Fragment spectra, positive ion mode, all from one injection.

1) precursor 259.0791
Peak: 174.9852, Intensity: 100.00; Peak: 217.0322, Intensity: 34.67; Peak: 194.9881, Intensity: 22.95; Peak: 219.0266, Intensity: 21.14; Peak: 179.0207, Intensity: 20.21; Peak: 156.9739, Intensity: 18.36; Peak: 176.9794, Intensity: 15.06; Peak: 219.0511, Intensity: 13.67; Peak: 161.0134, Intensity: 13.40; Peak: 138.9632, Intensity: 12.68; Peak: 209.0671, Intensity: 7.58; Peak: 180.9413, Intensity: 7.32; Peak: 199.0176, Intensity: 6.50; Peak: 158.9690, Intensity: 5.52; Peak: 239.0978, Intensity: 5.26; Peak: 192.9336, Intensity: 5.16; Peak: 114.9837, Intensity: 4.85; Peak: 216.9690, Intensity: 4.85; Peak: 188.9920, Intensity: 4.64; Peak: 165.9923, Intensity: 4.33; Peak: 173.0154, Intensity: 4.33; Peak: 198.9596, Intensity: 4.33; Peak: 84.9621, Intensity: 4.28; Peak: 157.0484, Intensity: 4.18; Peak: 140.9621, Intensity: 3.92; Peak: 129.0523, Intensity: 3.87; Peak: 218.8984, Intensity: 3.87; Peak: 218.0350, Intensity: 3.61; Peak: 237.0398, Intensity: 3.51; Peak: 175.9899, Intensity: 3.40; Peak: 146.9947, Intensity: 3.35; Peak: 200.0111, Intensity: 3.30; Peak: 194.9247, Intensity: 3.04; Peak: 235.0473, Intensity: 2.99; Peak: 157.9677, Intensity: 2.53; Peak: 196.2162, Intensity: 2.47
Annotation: Candidate ion formulas, none certain: C9H16NaO7+, score 0.13. Losses from the precursor: C3H6 to 217.0322. RT 0.8 min.

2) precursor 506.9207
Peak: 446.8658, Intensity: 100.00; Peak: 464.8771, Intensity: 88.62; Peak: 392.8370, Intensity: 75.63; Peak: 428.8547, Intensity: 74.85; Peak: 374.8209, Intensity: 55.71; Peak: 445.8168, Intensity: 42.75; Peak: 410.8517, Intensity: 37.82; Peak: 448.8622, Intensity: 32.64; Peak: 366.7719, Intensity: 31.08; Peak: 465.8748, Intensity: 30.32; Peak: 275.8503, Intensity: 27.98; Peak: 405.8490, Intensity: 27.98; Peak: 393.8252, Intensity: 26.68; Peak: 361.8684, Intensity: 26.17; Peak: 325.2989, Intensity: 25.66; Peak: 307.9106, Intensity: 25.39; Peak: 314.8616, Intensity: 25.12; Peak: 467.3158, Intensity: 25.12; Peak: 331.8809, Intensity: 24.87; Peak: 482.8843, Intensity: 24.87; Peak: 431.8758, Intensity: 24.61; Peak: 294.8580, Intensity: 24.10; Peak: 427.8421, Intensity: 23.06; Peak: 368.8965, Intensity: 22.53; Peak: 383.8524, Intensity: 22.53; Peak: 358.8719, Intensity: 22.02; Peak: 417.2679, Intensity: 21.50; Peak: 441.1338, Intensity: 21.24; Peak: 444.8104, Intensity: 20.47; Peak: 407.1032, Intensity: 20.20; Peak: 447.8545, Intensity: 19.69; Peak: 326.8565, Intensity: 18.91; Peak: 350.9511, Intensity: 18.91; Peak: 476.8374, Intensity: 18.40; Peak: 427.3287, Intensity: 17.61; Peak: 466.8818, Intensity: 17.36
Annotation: Losses from the precursor: C3H6 to 464.8771, C6H12O6 to 326.8565. RT 1.0 min.

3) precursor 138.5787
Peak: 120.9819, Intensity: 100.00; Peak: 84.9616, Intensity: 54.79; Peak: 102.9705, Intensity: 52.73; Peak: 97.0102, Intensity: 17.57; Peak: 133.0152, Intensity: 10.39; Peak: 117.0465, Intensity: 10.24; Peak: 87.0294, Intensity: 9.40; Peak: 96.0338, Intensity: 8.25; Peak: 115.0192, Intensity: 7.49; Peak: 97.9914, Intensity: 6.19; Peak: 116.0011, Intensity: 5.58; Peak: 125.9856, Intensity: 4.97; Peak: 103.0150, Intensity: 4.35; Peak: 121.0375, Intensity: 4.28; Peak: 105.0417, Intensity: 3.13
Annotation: Likely inorganic or metal-containing ion. Confidence 0.80. RT 1.7 min.

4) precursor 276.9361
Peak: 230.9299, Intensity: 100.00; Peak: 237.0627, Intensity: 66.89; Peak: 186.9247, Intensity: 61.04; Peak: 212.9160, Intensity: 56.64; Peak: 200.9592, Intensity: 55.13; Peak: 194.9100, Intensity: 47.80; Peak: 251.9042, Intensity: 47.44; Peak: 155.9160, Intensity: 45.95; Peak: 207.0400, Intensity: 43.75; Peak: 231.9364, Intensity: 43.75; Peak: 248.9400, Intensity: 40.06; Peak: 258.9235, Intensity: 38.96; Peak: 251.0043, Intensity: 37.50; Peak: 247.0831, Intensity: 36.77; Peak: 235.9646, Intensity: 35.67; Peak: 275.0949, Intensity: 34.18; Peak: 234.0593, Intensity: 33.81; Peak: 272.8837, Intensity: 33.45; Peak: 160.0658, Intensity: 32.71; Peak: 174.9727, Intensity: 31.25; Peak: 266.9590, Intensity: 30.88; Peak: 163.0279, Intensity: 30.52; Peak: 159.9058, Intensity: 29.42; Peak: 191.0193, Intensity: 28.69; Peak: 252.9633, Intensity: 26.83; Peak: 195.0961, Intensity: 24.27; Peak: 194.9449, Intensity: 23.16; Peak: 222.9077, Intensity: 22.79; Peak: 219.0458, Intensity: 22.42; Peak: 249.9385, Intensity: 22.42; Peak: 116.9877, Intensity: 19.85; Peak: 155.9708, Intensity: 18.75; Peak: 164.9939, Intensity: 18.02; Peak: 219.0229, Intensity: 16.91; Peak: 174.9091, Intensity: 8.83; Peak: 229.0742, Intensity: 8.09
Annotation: Losses from the precursor: H2O to 258.9235, CO to 248.9400, CH2O2 to 230.9299. RT 1.8 min.

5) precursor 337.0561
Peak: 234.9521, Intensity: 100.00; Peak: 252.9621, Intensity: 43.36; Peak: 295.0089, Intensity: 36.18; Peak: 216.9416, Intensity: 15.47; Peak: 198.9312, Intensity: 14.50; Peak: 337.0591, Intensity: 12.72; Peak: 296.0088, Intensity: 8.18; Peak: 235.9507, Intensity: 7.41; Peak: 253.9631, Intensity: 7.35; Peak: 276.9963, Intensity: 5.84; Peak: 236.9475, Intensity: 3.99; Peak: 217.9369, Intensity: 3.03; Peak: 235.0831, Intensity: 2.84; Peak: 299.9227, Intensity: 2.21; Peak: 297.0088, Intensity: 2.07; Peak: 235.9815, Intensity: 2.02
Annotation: Likely inorganic or metal-containing ion. Confidence 0.80. RT 2.0 min.

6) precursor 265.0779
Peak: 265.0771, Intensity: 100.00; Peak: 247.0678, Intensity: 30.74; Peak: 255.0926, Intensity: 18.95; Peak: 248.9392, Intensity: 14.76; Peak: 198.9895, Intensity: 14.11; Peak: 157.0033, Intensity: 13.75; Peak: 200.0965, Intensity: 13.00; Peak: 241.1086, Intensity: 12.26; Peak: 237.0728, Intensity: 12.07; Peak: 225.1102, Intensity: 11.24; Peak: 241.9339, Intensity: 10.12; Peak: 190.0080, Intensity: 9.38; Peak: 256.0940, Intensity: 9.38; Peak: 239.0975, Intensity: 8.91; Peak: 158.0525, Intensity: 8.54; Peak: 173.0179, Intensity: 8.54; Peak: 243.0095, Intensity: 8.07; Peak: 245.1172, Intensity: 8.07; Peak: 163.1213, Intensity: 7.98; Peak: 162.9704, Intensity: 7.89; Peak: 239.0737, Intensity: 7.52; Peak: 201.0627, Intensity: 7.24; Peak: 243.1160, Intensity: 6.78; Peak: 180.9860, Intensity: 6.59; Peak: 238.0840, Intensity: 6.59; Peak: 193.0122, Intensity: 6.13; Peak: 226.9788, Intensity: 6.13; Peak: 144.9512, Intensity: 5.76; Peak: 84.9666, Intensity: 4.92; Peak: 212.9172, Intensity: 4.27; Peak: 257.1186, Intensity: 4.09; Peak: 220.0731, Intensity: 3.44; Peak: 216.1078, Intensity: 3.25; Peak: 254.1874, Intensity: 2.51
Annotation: Losses from the precursor: H2O to 247.0678, CH2O2 + H2O to 201.0627. RT 2.7 min.

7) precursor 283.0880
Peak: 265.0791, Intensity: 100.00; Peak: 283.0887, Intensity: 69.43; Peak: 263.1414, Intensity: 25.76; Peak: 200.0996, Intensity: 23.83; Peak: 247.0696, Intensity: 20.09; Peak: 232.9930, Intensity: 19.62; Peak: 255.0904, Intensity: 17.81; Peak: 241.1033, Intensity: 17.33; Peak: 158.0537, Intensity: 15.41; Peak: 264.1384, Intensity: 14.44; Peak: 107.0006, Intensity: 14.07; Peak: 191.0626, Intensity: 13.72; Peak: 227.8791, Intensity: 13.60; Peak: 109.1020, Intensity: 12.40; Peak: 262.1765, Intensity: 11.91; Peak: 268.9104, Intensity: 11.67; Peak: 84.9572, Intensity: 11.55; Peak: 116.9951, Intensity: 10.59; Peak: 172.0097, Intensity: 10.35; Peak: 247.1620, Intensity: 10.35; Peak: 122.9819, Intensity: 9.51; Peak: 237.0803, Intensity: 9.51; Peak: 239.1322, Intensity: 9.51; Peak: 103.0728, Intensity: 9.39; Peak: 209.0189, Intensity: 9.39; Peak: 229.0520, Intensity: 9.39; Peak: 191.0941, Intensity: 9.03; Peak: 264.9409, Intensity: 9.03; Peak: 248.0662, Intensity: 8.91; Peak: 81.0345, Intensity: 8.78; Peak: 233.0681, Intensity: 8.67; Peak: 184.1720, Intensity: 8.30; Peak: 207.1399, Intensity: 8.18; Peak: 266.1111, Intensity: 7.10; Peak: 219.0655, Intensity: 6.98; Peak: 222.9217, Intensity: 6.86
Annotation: Losses from the precursor: H2O to 265.0791. Small ions: 109.1020 C8H13+. RT 2.9 min.

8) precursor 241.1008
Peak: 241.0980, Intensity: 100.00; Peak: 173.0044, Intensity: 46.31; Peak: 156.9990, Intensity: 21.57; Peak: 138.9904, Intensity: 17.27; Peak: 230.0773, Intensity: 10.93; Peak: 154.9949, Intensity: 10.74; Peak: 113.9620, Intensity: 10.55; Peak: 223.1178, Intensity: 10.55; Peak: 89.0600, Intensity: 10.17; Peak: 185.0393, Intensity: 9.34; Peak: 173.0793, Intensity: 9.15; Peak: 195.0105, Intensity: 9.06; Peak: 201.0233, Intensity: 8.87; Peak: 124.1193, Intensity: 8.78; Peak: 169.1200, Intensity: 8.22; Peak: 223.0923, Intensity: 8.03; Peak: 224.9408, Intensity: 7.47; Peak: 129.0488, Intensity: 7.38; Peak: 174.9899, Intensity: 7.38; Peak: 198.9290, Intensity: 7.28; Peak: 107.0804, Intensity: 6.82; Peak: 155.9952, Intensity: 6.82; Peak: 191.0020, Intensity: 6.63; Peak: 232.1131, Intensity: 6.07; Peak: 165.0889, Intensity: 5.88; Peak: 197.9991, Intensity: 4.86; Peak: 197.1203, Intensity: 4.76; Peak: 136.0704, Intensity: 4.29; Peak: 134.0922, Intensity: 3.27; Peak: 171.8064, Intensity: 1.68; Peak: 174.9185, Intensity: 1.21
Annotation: Losses from the precursor: H2O to 223.0923, C4H8 to 185.0393. Small ions: 89.0600 C4H9O2+. Possible markers: 89.0600 (polyethylene glycol unit). RT 2.9 min.

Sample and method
Instrument: maXis
Run type: blank
Method: C18 reverse phase, ESI positive, maXis
Dataset: Shiseido skin samples
MassIVE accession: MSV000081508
